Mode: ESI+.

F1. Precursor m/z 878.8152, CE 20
{"msms": [[577.5128, 100], [578.5123, 50, "C36H68NO4+"], [579.4937, 22, "C36H67O5+"], [579.5328, 68, "C37H71O4+"], [580.5182, 13], [580.5427, 15], [581.5220, 12], [605.5459, 83, "C39H73O4+"], [606.5475, 40], [878.8052, 18]]}
-> The ion is C55H108NO6+. Likely class: Glycerolipids. Estimated probability 1.00. RT = 557 s

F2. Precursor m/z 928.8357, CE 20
{"msms": [[135.1184, 27], [243.2058, 17], [599.4988, 100, "C39H67O4+"], [600.5087, 28], [601.5243, 29, "C39H69O4+"], [629.5410, 66], [631.5466, 36], [631.5794, 19], [633.5878, 91, "C41H77O4+"], [634.5489, 43]]}
-> Best ion formula, uncertain: C59H110NO6+. Likely class: Glycerolipids. Estimated probability 0.87. RT = 552 s

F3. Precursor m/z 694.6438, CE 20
{"msms": [[121.1068, 6], [135.1155, 8], [137.1339, 6, "C10H17+"], [161.1342, 14, "C12H17+"], [175.1498, 19, "C13H19+"], [215.1810, 6, "C16H23+"], [243.2128, 7, "C18H27+"], [299.2841, 10], [397.3831, 100, "C29H49+"], [398.3780, 47, "C28H48N+"]]}
-> Best ion formula, uncertain: C47H84NO2+. Likely class: Steroids and steroid derivatives. Estimated probability 0.89. RT = 562 s

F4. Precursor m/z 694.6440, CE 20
{"msms": [[107.0903, 7], [109.1023, 8, "C8H13+"], [135.1194, 9], [149.1375, 10], [215.1790, 8, "C16H23+"], [243.2159, 8], [397.3603, 14], [397.3857, 100, "C29H49+"], [398.3742, 10, "C28H48N+"], [398.3968, 8, "C25H52NO2+"]]}
-> Likely SE 29:1/18:2, CCCCCC=CCC=CCCCCCCCC(=O)OC1CCC2(C)C(=CCC3C2CCC2(C)C(C(C)CCC(CC)C(C)C)CCC32)C1 or a close isomer (C47H80O2, [M+NH4]+). Likely class: Steroids and steroid derivatives. Estimated probability 0.76. RT = 558 s.
Chance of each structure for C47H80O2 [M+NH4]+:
  CC=C(CCC(C)C1CCC2C3CC=C4CC(OC(=O)CCCCCCCC=CCCCCCCCC)CCC4(C)C3CCC12C)C(C)C 0.21
  SE 29:1/18:2, CCCCCC=CCC=CCCCCCCCC(=O)OC1CCC2(C)C(=CCC3C2CCC2(C)C(C(C)CCC(CC)C(C)C)CCC32)C1 0.17
  CCCCCCC=CC=CCCCCCCCC(=O)OC1CCC2(C)C(=CCC3C2CCC2(C)C(C(C)CCC(CC)C(C)C)CCC32)C1 0.11
  CCCCCC=CCC=CCC=CCCCCC(=O)OC1CCC2(C)C(CCC3C2CCC2(C)C(C(C)CCC(CC)C(C)C)CCC32)C1 0.05
  CCCCCC1CC1CC1CC1CCCCCCCC(=O)OC1CCC2(C)C(=CCC3C2CCC2(C)C(C(C)CCCC(C)C)CCC32)C1 0.05
  none of these 0.41

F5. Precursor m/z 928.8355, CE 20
{"msms": [[261.2248, 30], [599.5084, 77, "C39H67O4+"], [600.5132, 30], [629.5523, 31, "C41H73O4+"], [630.5466, 27, "C40H72NO4+"], [631.5729, 27], [633.5833, 100, "C41H77O4+"], [634.5786, 60, "C40H76NO4+"], [911.7864, 22], [928.8483, 58]]}
-> The ion is C59H110NO6+. Likely class: Glycerolipids. A better scan would help confirm this. Estimated probability 0.93. RT = 550 s

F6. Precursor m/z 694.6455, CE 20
{"msms": [[125.1366, 6], [135.1198, 6], [149.1298, 9], [151.1467, 17, "C11H19+"], [161.1327, 6, "C12H17+"], [217.1912, 6], [257.2291, 12, "C19H29+"], [397.3800, 100, "C29H49+"], [398.3747, 17, "C28H48N+"], [398.3925, 17]]}
-> Likely SE 29:1/18:2, CCCCCC=CCC=CCCCCCCCC(=O)OC1CCC2(C)C(=CCC3C2CCC2(C)C(C(C)CCC(CC)C(C)C)CCC32)C1 or a close isomer (C47H80O2, [M+NH4]+). Likely class: Steroids and steroid derivatives. Estimated probability 0.76. RT = 559 s.
Chance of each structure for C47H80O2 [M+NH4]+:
  SE 29:1/18:2, CCCCCC=CCC=CCCCCCCCC(=O)OC1CCC2(C)C(=CCC3C2CCC2(C)C(C(C)CCC(CC)C(C)C)CCC32)C1 0.15
  CCCCCCC=CC=CCCCCCCCC(=O)OC1CCC2(C)C(=CCC3C2CCC2(C)C(C(C)CCC(CC)C(C)C)CCC32)C1 0.14
  CC=C(CCC(C)C1CCC2C3CC=C4CC(OC(=O)CCCCCCCC=CCCCCCCCC)CCC4(C)C3CCC12C)C(C)C 0.09
  CCCCCCCCCC=CCCCCCCCC(=O)OC1CCC2(C)C(=CCC3C2CCC2(C)C(C(C)C=CC(C)C(C)C)CCC32)C1 0.09
  CCCCCCCCCC=CC=CCCCCCC(=O)OC1CCC2(C)C(=CCC3C2CCC2(C)C(C(C)CCC(C)C(C)C)CCC32)C1 0.06
  none of these 0.47

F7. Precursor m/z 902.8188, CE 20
{"msms": [[261.2203, 24, "C18H29O+"], [484.5517, 31], [573.4800, 25], [601.5244, 100, "C39H69O4+"], [602.5247, 73], [605.5513, 17, "C39H73O4+"], [607.5695, 61, "C39H75O4+"], [608.5658, 32, "C38H74NO4+"], [629.5566, 29], [902.8232, 32, "precursor"]]}
-> Best ion formula, uncertain: C57H108NO6+. Likely class: Glycerolipids. Estimated probability 0.85. RT = 547 s

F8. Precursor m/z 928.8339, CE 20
{"msms": [[599.5044, 100, "C39H67O4+"], [600.5137, 46], [629.5412, 70], [629.5648, 36], [631.5627, 40, "C41H75O4+"], [633.5659, 48], [633.5952, 72], [634.5768, 37, "C40H76NO4+"], [914.7961, 35], [928.8267, 90, "precursor"]]}
-> Best ion formula, uncertain: C59H110NO6+. Likely class: Glycerolipids. Estimated probability 0.80. RT = 551 s

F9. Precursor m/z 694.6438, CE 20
{"msms": [[135.1200, 10], [161.1335, 17, "C12H17+"], [189.1672, 10], [203.1828, 12], [215.1807, 10, "C16H23+"], [243.2141, 13], [301.2802, 9], [397.3851, 100, "C29H49+"], [398.3731, 12], [398.3910, 19]]}
-> Likely SE 29:1/18:2, CCCCCC=CCC=CCCCCCCCC(=O)OC1CCC2(C)C(=CCC3C2CCC2(C)C(C(C)CCC(CC)C(C)C)CCC32)C1 or a close isomer (C47H80O2, [M+NH4]+). Likely class: Steroids and steroid derivatives. Estimated probability 0.90. RT = 562 s.
Chance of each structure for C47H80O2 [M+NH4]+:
  SE 29:1/18:2, CCCCCC=CCC=CCCCCCCCC(=O)OC1CCC2(C)C(=CCC3C2CCC2(C)C(C(C)CCC(CC)C(C)C)CCC32)C1 0.48
  none of these 0.52

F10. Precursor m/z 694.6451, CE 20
{"msms": [[123.1178, 10, "C9H15+"], [147.1183, 13, "C11H15+"], [173.1237, 13], [203.1839, 14], [217.1984, 7], [315.3072, 9, "C23H39+"], [397.3865, 100, "C29H49+"], [398.3636, 10], [398.3831, 23], [677.6331, 8]]}
-> Likely SE 29:1/18:2, CCCCCC=CCC=CCCCCCCCC(=O)OC1CCC2(C)C(=CCC3C2CCC2(C)C(C(C)CCC(CC)C(C)C)CCC32)C1 or a close isomer (C47H80O2, [M+NH4]+). Likely class: Steroids and steroid derivatives. Estimated probability 0.76. RT = 560 s.
Chance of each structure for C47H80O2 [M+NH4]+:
  SE 29:1/18:2, CCCCCC=CCC=CCCCCCCCC(=O)OC1CCC2(C)C(=CCC3C2CCC2(C)C(C(C)CCC(CC)C(C)C)CCC32)C1 0.32
  CCCCCCC=CC=CCCCCCCCC(=O)OC1CCC2(C)C(=CCC3C2CCC2(C)C(C(C)CCC(CC)C(C)C)CCC32)C1 0.14
  CCCCCCCCCC=CCCCCCCCC(=O)OC1CCC2(C)C(=CCC3C2CCC2(C)C(C(C)C=CC(C)C(C)C)CCC32)C1 0.09
  CC=C(CCC(C)C1CCC2C3CC=C4CC(OC(=O)CCCCCCCC=CCCCCCCCC)CCC4(C)C3CCC12C)C(C)C 0.09
  none of these 0.36

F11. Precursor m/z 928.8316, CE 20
{"msms": [[109.1020, 18, "C8H13+"], [261.2212, 19, "C18H29O+"], [599.5031, 73, "C39H67O4+"], [627.5347, 25, "C41H71O4+"], [629.5490, 41, "C41H73O4+"], [631.5721, 29], [633.5830, 100, "C41H77O4+"], [634.5876, 38], [655.5743, 18], [928.8348, 61, "precursor"]]}
-> The ion is C59H110NO6+. Likely class: Glycerolipids. A better scan would help confirm this. Estimated probability 0.94. RT = 549 s

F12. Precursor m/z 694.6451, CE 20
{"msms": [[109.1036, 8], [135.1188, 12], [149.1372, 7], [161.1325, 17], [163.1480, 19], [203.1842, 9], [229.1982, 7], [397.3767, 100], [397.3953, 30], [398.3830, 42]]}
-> The ion is C47H84NO2+. Some main peaks are unassigned, so the spectrum may be mixed. RT = 561 s

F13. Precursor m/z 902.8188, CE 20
{"msms": [[601.4899, 65], [601.5328, 100], [602.5142, 48, "C38H68NO4+"], [602.5328, 71, "C35H72NO6+"], [603.5345, 42, "C39H71O4+"], [607.5589, 49], [607.5927, 37], [608.5633, 39, "C38H74NO4+"], [629.5348, 33], [902.8192, 37, "precursor"]]}
-> Best ion formula, uncertain: C57H108NO6+. Likely class: Glycerolipids. Estimated probability 0.76. RT = 548 s

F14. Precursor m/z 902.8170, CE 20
{"msms": [[369.3559, 24], [573.4948, 21], [601.5114, 100], [601.5399, 28, "C36H73O6+"], [602.5044, 23], [602.5251, 29], [603.5208, 19], [607.5479, 30], [607.5767, 42], [902.8187, 22, "precursor"]]}
-> Best ion formula, uncertain: C57H108NO6+. Likely class: Glycerolipids. Estimated probability 0.76. RT = 548 s

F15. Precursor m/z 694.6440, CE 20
{"msms": [[135.1138, 25], [149.1387, 9], [161.1324, 9, "C12H17+"], [203.1704, 6], [217.1959, 6, "C16H25+"], [329.3175, 13, "C24H41+"], [397.3827, 100, "C29H49+"], [398.3717, 8], [398.3884, 8], [398.4099, 9]]}
-> Likely SE 29:1/18:2, CCCCCC=CCC=CCCCCCCCC(=O)OC1CCC2(C)C(=CCC3C2CCC2(C)C(C(C)CCC(CC)C(C)C)CCC32)C1 or a close isomer (C47H80O2, [M+NH4]+). Estimated probability 0.76. RT = 558 s.
Chance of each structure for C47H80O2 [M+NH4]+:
  SE 29:1/18:2, CCCCCC=CCC=CCCCCCCCC(=O)OC1CCC2(C)C(=CCC3C2CCC2(C)C(C(C)CCC(CC)C(C)C)CCC32)C1 0.15
  CC=C(CCC(C)C1CCC2C3CC=C4CC(OC(=O)CCCCCCCC=CCCCCCCCC)CCC4(C)C3CCC12C)C(C)C 0.13
  CCCCCCC=CC=CCCCCCCCC(=O)OC1CCC2(C)C(=CCC3C2CCC2(C)C(C(C)CCC(CC)C(C)C)CCC32)C1 0.12
  CCCCCCCCCC=CCCCCCCCC(=O)OC1CCC2(C)C(=CCC3C2CCC2(C)C(C(C)C=CC(C)C(C)C)CCC32)C1 0.11
  CCCCCC1CC1CC1CC1CCCCCCCC(=O)OC1CCC2(C)C(=CCC3C2CCC2(C)C(C(C)CCCC(C)C)CCC32)C1 0.08
  none of these 0.41

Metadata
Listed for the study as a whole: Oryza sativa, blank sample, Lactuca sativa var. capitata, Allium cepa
Mass spectrometer: Waters Xevo G2 Q-Tof
Sample: tissue: fruit storage parenchyma(fruit flesh); organism: Actinidia deliciosa
Title: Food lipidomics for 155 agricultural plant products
